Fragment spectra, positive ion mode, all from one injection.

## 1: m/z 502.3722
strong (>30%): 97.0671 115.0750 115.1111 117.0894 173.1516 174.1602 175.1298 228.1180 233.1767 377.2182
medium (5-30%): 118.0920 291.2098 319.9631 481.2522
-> Low-mass fragments fit 174.1602 C8H20N3O+. No formula scored well. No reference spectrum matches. Elutes at 8.4 min.

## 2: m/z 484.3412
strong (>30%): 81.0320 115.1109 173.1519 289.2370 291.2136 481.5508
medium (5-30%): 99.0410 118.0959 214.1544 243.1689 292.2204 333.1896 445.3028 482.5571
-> Low-mass fragments fit 118.0959 C4H12N3O+. No formula scored well. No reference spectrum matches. Elutes at 8.1 min.

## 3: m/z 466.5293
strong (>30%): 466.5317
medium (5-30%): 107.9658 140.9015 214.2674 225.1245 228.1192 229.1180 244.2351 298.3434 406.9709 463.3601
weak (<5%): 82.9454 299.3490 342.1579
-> Tentative composition C32H68N+. A better scan would help confirm this. Elutes at 9.0 min.

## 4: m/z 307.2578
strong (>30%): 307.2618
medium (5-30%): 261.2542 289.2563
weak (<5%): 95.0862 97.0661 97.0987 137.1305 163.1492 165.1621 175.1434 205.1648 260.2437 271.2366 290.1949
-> Tentative composition C20H33O2+. What was isolated is the M+2 isotope of that ion. Elutes at 7.7 min.

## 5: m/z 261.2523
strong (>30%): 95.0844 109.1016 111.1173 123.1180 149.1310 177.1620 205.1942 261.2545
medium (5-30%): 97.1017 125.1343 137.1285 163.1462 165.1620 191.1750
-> No formula scored well. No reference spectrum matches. Elutes at 7.7 min.

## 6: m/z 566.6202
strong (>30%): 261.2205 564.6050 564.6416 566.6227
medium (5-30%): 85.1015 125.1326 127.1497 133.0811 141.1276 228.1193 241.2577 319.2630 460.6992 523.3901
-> Low-mass fragments fit 127.1497 C9H19+, 125.1326 C9H17+, 85.1015 C6H13+. No formula scored well. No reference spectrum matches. Elutes at 8.2 min.

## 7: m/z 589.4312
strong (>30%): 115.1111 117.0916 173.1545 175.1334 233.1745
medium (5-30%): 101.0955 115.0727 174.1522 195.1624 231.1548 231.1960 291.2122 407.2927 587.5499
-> No formula scored well. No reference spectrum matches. Elutes at 8.9 min.

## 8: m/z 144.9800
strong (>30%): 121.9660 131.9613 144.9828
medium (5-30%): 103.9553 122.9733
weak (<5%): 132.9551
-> Likely inorganic or metal-containing ion. A better scan would help confirm this. Estimated probability 0.74. Elutes at 9.1 min.

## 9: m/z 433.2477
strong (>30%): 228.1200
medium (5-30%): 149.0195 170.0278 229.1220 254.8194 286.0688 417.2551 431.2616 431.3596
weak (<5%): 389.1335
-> [2M+Na]+ of C9H19NO4; a weak lead is Dexpanthenol, CC(C)(CO)C(O)C(=O)NCCCO or something close to it. Another ion of the same compound would help confirm this. Estimated probability 0.57. Elutes at 9.0 min.
Annotated peaks: 170.0278 C3H8NO7+; 228.1200 C9H19NNaO4+

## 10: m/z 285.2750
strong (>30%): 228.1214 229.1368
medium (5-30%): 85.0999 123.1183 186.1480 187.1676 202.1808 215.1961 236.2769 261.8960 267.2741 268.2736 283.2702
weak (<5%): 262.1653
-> Tentative composition C18H37O2+. A better scan would help confirm this. Elutes at 8.2 min.

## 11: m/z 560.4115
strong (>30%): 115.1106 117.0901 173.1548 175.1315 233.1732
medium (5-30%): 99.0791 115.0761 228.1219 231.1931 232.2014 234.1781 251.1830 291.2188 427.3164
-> Formula candidates: C30H58NO8+ (87% of fragment height). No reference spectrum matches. Elutes at 8.7 min.

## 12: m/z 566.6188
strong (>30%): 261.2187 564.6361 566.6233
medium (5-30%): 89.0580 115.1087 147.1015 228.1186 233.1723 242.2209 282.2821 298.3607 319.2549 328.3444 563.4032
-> Low-mass fragments fit 89.0580 C4H9O2+. No formula scored well. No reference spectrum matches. Elutes at 8.2 min.

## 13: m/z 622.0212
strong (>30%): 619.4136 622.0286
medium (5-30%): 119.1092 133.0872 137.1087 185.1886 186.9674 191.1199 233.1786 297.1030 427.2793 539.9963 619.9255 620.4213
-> Low-mass fragments fit 137.1087 C8H13N2+. No formula scored well. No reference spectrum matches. Elutes at 7.9 min.

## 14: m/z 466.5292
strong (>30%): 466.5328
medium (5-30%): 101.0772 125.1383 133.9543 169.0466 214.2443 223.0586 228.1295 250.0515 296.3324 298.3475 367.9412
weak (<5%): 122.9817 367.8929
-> Tentative composition C32H68N+. A better scan would help confirm this. Elutes at 9.3 min.

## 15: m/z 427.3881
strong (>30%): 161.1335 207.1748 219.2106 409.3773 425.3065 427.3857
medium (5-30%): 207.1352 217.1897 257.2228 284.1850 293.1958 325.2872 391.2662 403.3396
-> Neutral losses: H2O to 409.3773. Formula candidates: C25H51N2O3+ (59% of fragment height). Top candidate: [M+H]+ of C25H50N2O3. If C25H51N2O3+: peaks explained: 409.3773 C25H49N2O2+, 325.2872 C19H37N2O2+, 257.2228 C14H29N2O2+, 219.2106 C16H27+, 217.1897 C11H25N2O2+, 207.1748 C14H23O+, 207.1352 C13H19O2+, 161.1335 C12H17+. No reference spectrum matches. Elutes at 7.9 min.

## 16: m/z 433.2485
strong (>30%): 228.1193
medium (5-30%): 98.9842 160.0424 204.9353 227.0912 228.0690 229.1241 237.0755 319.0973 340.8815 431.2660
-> Tentative composition C18H38N2NaO8+. Another ion of the same compound would help confirm this. Estimated probability 0.60. Elutes at 9.0 min.
Annotated peaks: 228.0690 C6H14NO8+; 228.1193 C9H19NNaO4+

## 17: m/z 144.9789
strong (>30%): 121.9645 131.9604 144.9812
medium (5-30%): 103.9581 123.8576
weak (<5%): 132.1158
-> Likely inorganic or metal-containing ion. Estimated probability 0.80. Elutes at 8.0 min.

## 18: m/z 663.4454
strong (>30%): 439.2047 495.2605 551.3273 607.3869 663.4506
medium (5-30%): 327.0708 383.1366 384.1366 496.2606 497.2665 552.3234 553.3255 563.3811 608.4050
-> Ion C42H64O4P+, likely [M+H]+ of C42H63O4P; structure open. A better scan would help confirm this. Estimated probability 0.70. Elutes at 9.4 min.
Chance of each structure for C42H63O4P [M+H]+: Tris(2,4-di-tert-butylphenyl)phosphate, CC(C)(C)c1ccc(OP(=O)(Oc2ccc(C(C)(C)C)cc2C(C)(C)C)Oc2ccc(C(C)(C)C)cc2C(C)(C)C)c(C(C)(C)C)c1 16%; tris(2,5-ditert-butylphenyl) phosphate, CC(C)(C)c1ccc(C(C)(C)C)c(OP(=O)(Oc2cc(C(C)(C)C)ccc2C(C)(C)C)Oc2cc(C(C)(C)C)ccc2C(C)(C)C)c1 3%; other 81%
Annotated peaks: 383.1366 C22H24O4P+; 439.2047 C26H32O4P+; 495.2605 C30H40O4P+; 551.3273 C34H48O4P+; 607.3869 C38H56O4P+ loss of C4H8; 663.4506 C42H64O4P+ precursor

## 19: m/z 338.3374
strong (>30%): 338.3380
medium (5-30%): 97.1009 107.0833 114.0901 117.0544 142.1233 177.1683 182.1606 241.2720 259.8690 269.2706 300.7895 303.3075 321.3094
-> Tentative composition C22H44NO+. A better scan would help confirm this. Elutes at 8.9 min.

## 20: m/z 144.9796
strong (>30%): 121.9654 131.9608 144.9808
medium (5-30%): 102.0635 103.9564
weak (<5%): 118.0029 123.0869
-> Likely inorganic or metal-containing ion. Estimated probability 0.80. Elutes at 8.6 min.

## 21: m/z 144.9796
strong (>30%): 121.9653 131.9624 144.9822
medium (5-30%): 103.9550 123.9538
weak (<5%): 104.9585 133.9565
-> Likely inorganic or metal-containing ion. Estimated probability 0.80. Elutes at 9.2 min.

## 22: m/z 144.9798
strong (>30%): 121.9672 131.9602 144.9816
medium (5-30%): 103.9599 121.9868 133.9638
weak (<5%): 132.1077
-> Likely inorganic or metal-containing ion. A better scan would help confirm this. Estimated probability 0.67. Elutes at 7.9 min.

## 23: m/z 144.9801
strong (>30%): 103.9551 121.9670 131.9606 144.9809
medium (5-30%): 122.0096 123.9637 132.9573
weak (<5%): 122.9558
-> Likely inorganic or metal-containing ion. Estimated probability 0.80. Elutes at 8.6 min.

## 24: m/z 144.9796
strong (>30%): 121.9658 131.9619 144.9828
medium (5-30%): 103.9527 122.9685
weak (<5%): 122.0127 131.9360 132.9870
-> Likely inorganic or metal-containing ion. A better scan would help confirm this. Estimated probability 0.72. Elutes at 9.2 min.

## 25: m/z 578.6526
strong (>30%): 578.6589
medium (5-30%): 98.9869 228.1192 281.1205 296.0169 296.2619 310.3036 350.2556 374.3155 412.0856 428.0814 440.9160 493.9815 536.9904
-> Tentative composition C40H84N+. A better scan would help confirm this. Elutes at 9.2 min.

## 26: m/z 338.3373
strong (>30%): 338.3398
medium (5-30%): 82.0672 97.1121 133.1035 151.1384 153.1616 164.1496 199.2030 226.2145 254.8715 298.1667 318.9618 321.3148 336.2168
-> Tentative composition C22H44NO+. A better scan would help confirm this. Elutes at 9.0 min.

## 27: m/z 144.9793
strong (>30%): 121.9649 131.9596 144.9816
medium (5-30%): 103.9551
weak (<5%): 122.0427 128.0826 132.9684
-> Likely inorganic or metal-containing ion. Estimated probability 0.80. Elutes at 8.6 min.

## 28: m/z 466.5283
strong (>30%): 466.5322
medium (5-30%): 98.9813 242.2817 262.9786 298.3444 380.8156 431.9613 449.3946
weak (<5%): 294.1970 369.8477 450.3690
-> Tentative composition C32H68N+. A better scan would help confirm this. Elutes at 8.3 min.

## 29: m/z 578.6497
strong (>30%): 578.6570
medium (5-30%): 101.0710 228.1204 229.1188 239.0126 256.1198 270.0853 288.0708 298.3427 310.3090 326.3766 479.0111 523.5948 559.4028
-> Low-mass fragments fit 101.0710 C4H9N2O+. No formula scored well. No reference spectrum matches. Elutes at 9.3 min.

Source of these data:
Source: Homo sapiens
Instrument: maXis
Study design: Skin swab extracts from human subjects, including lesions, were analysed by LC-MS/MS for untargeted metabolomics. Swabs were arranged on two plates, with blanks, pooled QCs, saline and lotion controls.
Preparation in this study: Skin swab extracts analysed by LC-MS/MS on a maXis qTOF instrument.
Material: skin swab extract
Title: skin swabs
